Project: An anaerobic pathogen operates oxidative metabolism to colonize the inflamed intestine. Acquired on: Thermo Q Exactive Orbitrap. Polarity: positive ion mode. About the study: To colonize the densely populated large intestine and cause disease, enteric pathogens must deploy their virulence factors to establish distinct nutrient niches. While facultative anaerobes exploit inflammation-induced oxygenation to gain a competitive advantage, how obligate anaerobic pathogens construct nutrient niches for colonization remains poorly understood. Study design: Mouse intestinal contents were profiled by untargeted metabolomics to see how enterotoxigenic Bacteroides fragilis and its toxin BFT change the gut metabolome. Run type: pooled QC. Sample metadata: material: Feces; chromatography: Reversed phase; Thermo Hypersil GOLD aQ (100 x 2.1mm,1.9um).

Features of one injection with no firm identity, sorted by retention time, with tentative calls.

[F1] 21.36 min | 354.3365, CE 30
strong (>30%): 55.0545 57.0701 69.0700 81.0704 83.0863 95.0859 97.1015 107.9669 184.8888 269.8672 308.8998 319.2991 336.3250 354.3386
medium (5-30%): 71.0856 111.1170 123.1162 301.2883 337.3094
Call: Tentative composition C22H44NO2+. Estimated probability 0.68.
Peaks:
354.3386 C22H44NO2+ (precursor)
337.3094 C22H41O2+ (loss of NH3)
319.2991 C22H39O+ (loss of H2O + NH3)
301.2883 C22H37+ (loss of 2 H2O + NH3)
123.1162 C9H15+
111.1170 C8H15+
97.1015 C7H13+
95.0859 C7H11+
83.0863 C6H11+
81.0704 C6H9+
71.0856 C5H11+
69.0700 C5H9+
57.0701 C4H9+
55.0545 C4H7+

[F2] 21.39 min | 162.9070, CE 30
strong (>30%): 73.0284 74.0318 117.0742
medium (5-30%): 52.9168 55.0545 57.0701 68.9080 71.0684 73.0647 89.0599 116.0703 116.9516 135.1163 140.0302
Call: No confident formula. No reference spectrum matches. The spectrum may be mixed.

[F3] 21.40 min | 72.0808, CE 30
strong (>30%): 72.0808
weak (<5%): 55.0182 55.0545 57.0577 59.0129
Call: Ion formula C4H10N+; adduct and structure open.
